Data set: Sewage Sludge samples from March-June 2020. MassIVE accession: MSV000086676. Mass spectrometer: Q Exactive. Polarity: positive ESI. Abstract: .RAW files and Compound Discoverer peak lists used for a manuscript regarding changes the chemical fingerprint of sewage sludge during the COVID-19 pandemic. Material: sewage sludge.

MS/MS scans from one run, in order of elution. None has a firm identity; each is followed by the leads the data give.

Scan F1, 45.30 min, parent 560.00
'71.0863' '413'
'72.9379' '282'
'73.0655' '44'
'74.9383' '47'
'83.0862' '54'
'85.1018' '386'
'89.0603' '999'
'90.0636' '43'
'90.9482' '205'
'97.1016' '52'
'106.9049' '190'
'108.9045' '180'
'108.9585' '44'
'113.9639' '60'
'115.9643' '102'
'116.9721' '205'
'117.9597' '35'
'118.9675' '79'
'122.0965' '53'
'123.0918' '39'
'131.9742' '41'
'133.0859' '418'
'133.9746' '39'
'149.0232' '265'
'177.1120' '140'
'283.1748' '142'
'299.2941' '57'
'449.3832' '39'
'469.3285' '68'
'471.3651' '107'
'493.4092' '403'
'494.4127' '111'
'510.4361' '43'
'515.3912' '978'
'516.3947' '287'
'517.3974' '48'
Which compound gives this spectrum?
By mass alone: 122.0965 C8H12N+, 97.1016 C7H13+, 89.0603 C4H9O2+, 85.1018 C6H13+, 83.0862 C6H11+, 71.0863 C5H11+.

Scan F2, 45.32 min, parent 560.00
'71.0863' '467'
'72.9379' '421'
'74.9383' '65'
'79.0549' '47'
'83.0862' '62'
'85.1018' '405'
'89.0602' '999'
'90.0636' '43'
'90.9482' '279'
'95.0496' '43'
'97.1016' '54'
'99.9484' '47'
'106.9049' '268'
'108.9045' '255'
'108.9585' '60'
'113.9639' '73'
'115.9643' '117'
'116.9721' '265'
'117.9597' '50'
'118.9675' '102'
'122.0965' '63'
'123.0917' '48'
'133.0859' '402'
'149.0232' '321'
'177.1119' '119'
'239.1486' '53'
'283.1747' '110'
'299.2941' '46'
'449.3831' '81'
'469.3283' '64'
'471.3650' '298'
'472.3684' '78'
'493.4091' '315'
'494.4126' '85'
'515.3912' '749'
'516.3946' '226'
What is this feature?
By mass alone: 122.0965 C8H12N+, 97.1016 C7H13+, 89.0602 C4H9O2+, 85.1018 C6H13+, 83.0862 C6H11+, 71.0863 C5H11+.

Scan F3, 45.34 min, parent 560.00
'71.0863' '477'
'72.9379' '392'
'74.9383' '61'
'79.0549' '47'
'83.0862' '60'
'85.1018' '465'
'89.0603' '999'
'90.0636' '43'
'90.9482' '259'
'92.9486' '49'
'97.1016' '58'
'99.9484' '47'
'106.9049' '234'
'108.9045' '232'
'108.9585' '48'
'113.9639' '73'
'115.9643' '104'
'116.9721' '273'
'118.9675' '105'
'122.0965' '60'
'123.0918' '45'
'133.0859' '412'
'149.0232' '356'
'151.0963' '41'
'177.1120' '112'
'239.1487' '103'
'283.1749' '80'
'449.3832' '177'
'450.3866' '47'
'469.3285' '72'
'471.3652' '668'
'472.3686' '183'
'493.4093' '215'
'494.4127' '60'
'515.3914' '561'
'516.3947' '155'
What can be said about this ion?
By mass alone: 122.0965 C8H12N+, 97.1016 C7H13+, 89.0603 C4H9O2+, 85.1018 C6H13+, 83.0862 C6H11+, 71.0863 C5H11+.

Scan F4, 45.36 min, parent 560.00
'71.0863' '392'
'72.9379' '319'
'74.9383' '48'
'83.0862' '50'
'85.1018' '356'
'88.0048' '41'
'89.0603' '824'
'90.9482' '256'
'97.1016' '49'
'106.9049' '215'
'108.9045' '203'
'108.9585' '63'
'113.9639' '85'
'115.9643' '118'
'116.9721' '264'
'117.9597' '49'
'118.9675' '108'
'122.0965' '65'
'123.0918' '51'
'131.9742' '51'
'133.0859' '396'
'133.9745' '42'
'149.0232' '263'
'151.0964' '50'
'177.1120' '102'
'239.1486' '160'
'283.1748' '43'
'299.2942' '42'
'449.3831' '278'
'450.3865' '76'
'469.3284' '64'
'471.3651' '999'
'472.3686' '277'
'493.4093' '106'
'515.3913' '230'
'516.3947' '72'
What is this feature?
By mass alone: 123.0918 C7H11N2+, 122.0965 C8H12N+, 89.0603 C4H9O2+, 85.1018 C6H13+, 83.0862 C6H11+, 71.0863 C5H11+.

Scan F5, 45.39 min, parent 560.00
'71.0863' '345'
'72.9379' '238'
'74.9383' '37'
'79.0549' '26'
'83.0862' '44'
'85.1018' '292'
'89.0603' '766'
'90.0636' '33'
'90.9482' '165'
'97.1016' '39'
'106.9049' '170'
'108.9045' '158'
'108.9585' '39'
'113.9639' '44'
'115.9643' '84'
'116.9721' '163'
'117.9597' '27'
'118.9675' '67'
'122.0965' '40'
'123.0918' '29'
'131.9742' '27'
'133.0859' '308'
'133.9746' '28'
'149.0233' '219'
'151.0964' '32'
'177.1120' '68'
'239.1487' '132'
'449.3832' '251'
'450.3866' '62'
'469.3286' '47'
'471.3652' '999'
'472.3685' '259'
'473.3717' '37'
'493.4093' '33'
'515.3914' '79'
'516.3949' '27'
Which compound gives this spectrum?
By mass alone: 89.0603 C4H9O2+, 85.1018 C6H13+, 71.0863 C5H11+.

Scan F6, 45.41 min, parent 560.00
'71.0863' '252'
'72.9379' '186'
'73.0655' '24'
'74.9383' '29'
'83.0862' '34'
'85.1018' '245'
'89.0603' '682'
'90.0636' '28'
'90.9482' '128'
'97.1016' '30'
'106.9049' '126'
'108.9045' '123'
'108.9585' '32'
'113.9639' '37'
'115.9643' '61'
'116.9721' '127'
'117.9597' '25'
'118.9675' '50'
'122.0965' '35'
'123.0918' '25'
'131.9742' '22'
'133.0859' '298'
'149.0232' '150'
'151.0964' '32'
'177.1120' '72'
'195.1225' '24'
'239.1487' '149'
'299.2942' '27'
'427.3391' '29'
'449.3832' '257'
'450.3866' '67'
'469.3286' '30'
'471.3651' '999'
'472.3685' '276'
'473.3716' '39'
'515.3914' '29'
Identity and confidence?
By mass alone: 89.0603 C4H9O2+, 85.1018 C6H13+, 71.0863 C5H11+.

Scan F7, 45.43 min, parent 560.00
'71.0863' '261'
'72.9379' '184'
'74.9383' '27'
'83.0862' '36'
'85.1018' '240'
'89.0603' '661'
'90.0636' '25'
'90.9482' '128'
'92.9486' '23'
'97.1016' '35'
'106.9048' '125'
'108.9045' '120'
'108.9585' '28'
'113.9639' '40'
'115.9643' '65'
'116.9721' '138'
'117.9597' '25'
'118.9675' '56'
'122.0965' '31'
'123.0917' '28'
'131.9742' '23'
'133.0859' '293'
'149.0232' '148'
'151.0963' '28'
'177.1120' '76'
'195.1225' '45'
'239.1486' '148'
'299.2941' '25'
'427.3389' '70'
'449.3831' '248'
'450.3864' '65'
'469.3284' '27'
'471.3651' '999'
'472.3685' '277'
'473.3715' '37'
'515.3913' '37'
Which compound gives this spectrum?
By mass alone: 89.0603 C4H9O2+, 85.1018 C6H13+, 71.0863 C5H11+.

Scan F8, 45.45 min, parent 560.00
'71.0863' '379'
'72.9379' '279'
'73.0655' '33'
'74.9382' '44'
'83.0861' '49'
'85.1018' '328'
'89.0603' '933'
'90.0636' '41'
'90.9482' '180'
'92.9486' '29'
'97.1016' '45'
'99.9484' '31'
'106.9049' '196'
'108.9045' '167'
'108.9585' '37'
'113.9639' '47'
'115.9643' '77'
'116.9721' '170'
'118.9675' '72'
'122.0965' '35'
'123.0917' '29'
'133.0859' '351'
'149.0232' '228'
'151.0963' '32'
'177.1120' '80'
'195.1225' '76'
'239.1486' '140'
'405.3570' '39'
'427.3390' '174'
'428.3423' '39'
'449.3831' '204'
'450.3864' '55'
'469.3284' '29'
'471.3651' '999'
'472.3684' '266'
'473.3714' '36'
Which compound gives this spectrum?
By mass alone: 89.0603 C4H9O2+, 85.1018 C6H13+, 71.0863 C5H11+.

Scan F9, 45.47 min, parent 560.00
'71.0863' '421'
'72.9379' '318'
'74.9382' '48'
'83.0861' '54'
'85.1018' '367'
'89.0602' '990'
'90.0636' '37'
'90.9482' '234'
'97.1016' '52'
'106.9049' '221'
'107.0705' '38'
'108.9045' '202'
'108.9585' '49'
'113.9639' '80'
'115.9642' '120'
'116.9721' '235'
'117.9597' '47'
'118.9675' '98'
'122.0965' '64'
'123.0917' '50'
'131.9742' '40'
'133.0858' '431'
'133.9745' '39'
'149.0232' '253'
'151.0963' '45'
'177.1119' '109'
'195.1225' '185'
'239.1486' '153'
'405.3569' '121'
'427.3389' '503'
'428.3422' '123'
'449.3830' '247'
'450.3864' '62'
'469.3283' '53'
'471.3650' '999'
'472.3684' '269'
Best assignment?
By mass alone: 122.0965 C8H12N+, 97.1016 C7H13+, 89.0602 C4H9O2+, 85.1018 C6H13+, 83.0861 C6H11+, 71.0863 C5H11+.

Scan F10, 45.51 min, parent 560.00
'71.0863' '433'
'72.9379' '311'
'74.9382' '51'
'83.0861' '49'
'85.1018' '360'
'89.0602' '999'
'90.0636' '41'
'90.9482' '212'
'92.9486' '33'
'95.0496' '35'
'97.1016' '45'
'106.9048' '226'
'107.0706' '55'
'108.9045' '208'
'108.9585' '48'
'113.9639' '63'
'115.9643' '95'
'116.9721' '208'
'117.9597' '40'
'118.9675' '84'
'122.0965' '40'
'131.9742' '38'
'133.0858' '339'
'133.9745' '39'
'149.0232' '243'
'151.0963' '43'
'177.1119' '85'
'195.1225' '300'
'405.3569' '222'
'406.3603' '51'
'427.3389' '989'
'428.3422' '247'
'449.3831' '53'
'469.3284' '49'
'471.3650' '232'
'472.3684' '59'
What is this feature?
By mass alone: 107.0706 C4H11O3+, 89.0602 C4H9O2+, 85.1018 C6H13+, 71.0863 C5H11+.

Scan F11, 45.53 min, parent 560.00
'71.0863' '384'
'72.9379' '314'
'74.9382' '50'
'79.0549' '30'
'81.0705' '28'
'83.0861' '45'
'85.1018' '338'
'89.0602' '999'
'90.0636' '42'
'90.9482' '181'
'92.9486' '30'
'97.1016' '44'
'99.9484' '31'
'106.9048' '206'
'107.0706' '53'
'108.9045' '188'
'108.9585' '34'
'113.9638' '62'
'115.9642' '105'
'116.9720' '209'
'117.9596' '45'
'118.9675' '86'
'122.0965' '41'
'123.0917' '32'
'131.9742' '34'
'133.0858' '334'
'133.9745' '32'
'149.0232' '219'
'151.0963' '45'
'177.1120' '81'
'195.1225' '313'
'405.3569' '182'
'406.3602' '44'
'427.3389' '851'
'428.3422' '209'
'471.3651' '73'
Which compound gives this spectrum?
By mass alone: 107.0706 C4H11O3+, 89.0602 C4H9O2+, 85.1018 C6H13+, 71.0863 C5H11+.

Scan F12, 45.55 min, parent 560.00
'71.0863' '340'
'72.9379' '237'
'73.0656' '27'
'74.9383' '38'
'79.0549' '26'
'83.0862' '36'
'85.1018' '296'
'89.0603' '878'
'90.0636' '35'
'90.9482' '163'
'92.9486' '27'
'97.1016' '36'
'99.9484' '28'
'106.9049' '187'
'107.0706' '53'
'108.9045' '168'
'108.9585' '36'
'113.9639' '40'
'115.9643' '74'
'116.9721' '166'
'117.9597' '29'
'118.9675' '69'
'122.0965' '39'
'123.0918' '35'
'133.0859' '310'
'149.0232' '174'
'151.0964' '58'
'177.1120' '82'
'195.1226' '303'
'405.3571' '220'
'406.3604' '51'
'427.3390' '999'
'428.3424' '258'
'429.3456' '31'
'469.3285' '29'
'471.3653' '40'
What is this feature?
By mass alone: 107.0706 C4H11O3+, 89.0603 C4H9O2+, 85.1018 C6H13+, 71.0863 C5H11+.

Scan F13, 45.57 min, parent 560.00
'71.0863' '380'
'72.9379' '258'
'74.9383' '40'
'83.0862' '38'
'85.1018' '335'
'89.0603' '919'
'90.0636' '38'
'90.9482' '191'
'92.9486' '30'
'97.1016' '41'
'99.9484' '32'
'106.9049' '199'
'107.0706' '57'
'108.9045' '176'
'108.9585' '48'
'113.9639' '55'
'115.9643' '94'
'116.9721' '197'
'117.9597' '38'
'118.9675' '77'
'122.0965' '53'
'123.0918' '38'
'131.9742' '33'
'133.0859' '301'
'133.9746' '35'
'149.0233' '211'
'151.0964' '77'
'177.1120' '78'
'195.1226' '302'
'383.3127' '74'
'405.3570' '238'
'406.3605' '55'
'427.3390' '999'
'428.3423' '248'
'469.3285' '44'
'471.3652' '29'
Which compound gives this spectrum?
By mass alone: 122.0965 C8H12N+, 107.0706 C4H11O3+, 89.0603 C4H9O2+, 85.1018 C6H13+, 71.0863 C5H11+.

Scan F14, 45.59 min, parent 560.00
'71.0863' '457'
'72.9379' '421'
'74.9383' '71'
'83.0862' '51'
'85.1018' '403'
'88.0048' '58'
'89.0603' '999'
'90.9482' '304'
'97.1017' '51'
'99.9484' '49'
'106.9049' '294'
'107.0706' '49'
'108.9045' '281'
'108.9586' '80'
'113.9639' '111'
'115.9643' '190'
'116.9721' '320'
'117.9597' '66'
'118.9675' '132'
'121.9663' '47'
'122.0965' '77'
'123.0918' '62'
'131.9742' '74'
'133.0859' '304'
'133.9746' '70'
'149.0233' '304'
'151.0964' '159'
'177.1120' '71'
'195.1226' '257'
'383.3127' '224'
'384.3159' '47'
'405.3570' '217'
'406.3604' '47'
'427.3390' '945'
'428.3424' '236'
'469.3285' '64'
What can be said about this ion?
By mass alone: 123.0918 C7H11N2+, 122.0965 C8H12N+, 97.1017 C7H13+, 89.0603 C4H9O2+, 85.1018 C6H13+, 83.0862 C6H11+, 71.0863 C5H11+.

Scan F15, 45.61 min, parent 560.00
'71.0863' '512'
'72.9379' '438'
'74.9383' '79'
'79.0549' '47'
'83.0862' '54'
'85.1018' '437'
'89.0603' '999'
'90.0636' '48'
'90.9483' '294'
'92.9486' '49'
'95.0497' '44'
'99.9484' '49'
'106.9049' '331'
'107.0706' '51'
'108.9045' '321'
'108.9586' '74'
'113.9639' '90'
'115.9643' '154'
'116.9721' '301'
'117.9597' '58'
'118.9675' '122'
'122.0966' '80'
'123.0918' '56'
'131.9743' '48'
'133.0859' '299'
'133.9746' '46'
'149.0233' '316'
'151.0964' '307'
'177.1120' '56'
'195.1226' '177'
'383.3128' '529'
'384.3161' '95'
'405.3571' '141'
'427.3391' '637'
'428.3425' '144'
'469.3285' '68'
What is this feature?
By mass alone: 123.0918 C7H11N2+, 122.0966 C8H12N+, 107.0706 C4H11O3+, 89.0603 C4H9O2+, 85.1018 C6H13+, 83.0862 C6H11+, 71.0863 C5H11+.

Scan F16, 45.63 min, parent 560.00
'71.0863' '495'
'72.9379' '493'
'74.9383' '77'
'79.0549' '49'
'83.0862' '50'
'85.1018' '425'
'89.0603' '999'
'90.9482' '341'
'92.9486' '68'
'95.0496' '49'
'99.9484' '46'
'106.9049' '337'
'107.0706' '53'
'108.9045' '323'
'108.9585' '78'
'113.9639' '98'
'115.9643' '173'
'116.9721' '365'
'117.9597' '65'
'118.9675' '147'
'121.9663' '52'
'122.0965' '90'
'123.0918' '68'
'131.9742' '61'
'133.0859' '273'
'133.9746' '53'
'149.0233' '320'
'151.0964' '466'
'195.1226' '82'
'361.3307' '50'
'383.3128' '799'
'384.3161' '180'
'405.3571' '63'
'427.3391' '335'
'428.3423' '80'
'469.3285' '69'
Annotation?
By mass alone: 123.0918 C7H11N2+, 122.0965 C8H12N+, 107.0706 C4H11O3+, 89.0603 C4H9O2+, 85.1018 C6H13+, 83.0862 C6H11+, 71.0863 C5H11+.
